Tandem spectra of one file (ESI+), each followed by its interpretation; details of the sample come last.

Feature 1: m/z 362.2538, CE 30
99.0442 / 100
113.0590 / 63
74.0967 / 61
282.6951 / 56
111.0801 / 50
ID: Ion formula probably C18H36NO6+. The spectrum may be mixed. It comes off at 13.3 min.
Assigned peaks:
  74.0967 C4H12N+
  99.0442 C5H7O2+
  111.0801 C7H11O+
  113.0590 C6H9O2+

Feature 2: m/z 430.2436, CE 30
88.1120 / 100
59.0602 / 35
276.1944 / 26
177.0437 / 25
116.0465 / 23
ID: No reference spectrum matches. Formula: undetermined. Fragments with one fitting formula: 88.1120 C5H14N+, 59.0602 C2H7N2+. The spectrum may be mixed. It comes off at 13.3 min.

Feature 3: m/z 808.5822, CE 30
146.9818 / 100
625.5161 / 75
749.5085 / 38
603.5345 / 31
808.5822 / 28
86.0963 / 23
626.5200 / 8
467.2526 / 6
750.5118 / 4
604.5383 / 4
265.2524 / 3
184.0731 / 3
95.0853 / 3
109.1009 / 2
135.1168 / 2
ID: Ion formula C44H84NNaO8P+; adduct and structure open. Likely class: Glycerophospholipids. It comes off at 13.3 min.
Assigned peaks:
  86.0963 C5H12N+
  146.9818 C2H5NaO4P+
  467.2526 C23H41NaO6P+
  603.5345 C39H71O4+
  749.5085 C41H75NaO8P+
  808.5822 C44H84NNaO8P+ precursor

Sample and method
Source: Caenorhabditis elegans
Mass spectrometer: Thermo Orbitrap ID-X Tribrid
This injection: medium: NGM plates with OP50, 51 mM NaCl; genotype: osm-8(dr170) mutant; method: positive mode lipidomics, C18; material: whole worms (day 1 adults); time: day 1 adult; chromatography: Reversed phase; Thermo Accucore Vanquish C18+ UHPLC (100 x 2.1mm, 1.5um)
Data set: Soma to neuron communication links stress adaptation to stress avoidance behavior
